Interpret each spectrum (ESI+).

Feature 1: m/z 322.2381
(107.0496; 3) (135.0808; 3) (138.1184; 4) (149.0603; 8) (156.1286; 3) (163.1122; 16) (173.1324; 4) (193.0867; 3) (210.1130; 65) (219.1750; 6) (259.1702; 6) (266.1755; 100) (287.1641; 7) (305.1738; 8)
Small ions: 163.1122 C11H15O+. No formula scored well. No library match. RT 535 s.

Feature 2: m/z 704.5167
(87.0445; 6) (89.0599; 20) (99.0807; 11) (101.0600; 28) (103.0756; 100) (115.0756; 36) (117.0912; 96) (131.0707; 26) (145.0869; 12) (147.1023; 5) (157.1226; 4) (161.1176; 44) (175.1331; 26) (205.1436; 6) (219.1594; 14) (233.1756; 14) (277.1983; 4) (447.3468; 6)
Small ions: 161.1176 C8H17O3+, 131.0707 C6H11O3+, 117.0912 C6H13O2+, 115.0756 C6H11O2+, 103.0756 C5H11O2+, 101.0600 C5H9O2+, 99.0807 C6H11O+, 89.0599 C4H9O2+, 87.0445 C4H7O2+. Often a marker: 89.0599 (polyethylene glycol unit); isomers are possible. No formula scored well. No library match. RT 535 s.

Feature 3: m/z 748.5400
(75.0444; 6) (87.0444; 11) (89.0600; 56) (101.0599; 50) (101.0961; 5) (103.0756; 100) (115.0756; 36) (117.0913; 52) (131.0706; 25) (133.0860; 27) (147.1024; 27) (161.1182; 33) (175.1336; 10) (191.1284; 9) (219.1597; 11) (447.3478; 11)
Small ions: 133.0860 C6H13O3+, 131.0706 C6H11O3+, 117.0913 C6H13O2+, 115.0756 C6H11O2+, 103.0756 C5H11O2+, 101.0961 C6H13O+, 101.0599 C5H9O2+, 89.0600 C4H9O2+, 87.0444 C4H7O2+, 75.0444 C3H7O2+. Often a marker: 133.0860 (polyethylene glycol unit), 89.0600 (polyethylene glycol unit); isomers are possible. No formula scored well. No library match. RT 535 s.

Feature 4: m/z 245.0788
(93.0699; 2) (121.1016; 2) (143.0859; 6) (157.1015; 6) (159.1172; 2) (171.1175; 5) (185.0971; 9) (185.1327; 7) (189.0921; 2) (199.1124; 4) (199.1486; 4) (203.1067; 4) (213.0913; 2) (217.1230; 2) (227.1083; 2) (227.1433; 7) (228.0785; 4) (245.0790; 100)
Small ions: 143.0859 C11H11+, 121.1016 C9H13+, 93.0699 C7H9+. No formula scored well. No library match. RT 536 s.

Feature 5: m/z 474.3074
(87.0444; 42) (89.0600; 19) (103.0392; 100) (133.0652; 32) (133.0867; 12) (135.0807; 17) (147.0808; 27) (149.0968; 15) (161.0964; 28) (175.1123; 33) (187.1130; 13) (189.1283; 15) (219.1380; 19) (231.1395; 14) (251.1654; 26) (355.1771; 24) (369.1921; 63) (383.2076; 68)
Small ions: 135.0807 C9H11O+, 103.0392 C4H7O3+, 89.0600 C4H9O2+, 87.0444 C4H7O2+. Often a marker: 89.0600 (polyethylene glycol unit); isomers are possible. No formula scored well. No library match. RT 538 s.

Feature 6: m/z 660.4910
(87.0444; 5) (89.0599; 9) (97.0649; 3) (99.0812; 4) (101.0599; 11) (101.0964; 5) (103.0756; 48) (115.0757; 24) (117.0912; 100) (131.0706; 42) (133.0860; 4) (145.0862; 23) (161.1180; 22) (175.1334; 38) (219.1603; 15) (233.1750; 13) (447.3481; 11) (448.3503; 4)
Small ions: 145.0862 C7H13O3+, 131.0706 C6H11O3+, 117.0912 C6H13O2+, 115.0757 C6H11O2+, 103.0756 C5H11O2+, 101.0599 C5H9O2+, 89.0599 C4H9O2+, 87.0444 C4H7O2+. No formula scored well. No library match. RT 539 s.

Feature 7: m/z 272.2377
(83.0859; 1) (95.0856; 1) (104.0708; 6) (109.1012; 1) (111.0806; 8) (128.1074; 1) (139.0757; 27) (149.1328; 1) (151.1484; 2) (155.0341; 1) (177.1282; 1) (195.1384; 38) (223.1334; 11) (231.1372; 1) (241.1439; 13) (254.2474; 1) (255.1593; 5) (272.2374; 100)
Small ions: 151.1484 C11H19+. No formula scored well. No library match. RT 543 s.

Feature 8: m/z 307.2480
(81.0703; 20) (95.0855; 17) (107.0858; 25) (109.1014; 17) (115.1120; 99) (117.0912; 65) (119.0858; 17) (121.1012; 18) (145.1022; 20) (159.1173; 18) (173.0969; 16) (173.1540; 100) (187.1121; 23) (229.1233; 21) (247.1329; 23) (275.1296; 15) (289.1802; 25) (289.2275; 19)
Small ions: 173.1540 C10H21O2+, 117.0912 C6H13O2+, 115.1120 C7H15O+, 107.0858 C8H11+, 95.0855 C7H11+, 81.0703 C6H9+. No formula scored well. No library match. RT 543 s.

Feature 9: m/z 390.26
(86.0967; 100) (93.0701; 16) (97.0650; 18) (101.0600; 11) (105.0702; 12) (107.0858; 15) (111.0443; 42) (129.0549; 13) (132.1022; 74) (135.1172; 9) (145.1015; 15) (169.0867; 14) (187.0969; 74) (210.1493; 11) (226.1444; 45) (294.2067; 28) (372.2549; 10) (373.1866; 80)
Small ions: 169.0867 C9H13O3+, 145.1015 C11H13+, 135.1172 C10H15+, 132.1022 C6H14NO2+, 129.0549 C6H9O3+, 111.0443 C6H7O2+, 107.0858 C8H11+, 105.0702 C8H9+, 101.0600 C5H9O2+, 97.0650 C6H9O+, 93.0701 C7H9+, 86.0967 C5H12N+. Often a marker: 86.0967 (leucine or isoleucine immonium); isomers are possible. No formula scored well. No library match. RT 544 s.

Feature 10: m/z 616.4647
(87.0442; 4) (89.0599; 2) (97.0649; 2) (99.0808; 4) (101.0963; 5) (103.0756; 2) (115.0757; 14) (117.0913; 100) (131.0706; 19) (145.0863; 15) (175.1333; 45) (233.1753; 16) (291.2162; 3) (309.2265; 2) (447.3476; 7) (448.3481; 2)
Small ions: 145.0863 C7H13O3+, 131.0706 C6H11O3+, 117.0913 C6H13O2+, 115.0757 C6H11O2+. No formula scored well. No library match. RT 545 s.

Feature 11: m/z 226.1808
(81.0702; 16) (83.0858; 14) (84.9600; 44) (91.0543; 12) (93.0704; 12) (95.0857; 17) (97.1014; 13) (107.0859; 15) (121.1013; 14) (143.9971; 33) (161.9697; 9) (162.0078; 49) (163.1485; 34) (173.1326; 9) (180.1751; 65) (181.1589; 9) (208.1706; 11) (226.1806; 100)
Small ions: 163.1485 C12H19+, 121.1013 C9H13+, 107.0859 C8H11+, 97.1014 C7H13+, 95.0857 C7H11+, 93.0704 C7H9+, 83.0858 C6H11+, 81.0702 C6H9+. No formula scored well. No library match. RT 546 s.

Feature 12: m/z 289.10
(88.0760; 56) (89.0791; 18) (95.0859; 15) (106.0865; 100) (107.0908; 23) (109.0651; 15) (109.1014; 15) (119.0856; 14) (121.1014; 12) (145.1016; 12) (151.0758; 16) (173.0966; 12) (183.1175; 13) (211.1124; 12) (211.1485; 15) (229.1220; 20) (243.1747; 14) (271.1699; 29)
Small ions: 151.0758 C9H11O2+, 145.1016 C11H13+, 121.1014 C9H13+, 119.0856 C9H11+, 109.1014 C8H13+, 109.0651 C7H9O+, 106.0865 C4H12NO2+, 95.0859 C7H11+, 88.0760 C4H10NO+. No formula scored well. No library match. RT 547 s.

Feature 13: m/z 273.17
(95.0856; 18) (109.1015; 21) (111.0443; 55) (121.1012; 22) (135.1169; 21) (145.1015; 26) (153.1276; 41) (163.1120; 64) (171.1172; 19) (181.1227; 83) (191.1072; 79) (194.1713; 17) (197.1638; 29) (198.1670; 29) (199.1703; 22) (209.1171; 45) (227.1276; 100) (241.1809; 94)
Small ions: 153.1276 C10H17O+, 135.1169 C10H15+, 121.1012 C9H13+, 111.0443 C6H7O2+, 109.1015 C8H13+, 95.0856 C7H11+. No formula scored well. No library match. RT 549 s.

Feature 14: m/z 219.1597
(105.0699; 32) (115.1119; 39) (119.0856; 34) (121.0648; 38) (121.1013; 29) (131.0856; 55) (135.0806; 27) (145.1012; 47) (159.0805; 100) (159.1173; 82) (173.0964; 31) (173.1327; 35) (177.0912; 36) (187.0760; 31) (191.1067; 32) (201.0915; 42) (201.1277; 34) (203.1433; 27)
Small ions: 115.1119 C7H15O+. No formula scored well. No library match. RT 549 s.

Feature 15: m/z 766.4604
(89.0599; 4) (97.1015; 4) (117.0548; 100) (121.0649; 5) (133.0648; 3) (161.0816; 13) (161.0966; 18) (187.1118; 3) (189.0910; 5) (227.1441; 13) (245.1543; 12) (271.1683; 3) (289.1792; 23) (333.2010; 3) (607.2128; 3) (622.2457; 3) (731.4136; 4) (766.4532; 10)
Small ions: 121.0649 C8H9O+, 117.0548 C5H9O3+. No formula scored well. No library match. RT 552 s.

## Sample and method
Source given for the study: environmental samples
Acquired on: Q Exactive
Material: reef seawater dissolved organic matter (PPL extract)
Setting: coral reef, Moorea
Extract: solid-phase extraction (PPL)
Data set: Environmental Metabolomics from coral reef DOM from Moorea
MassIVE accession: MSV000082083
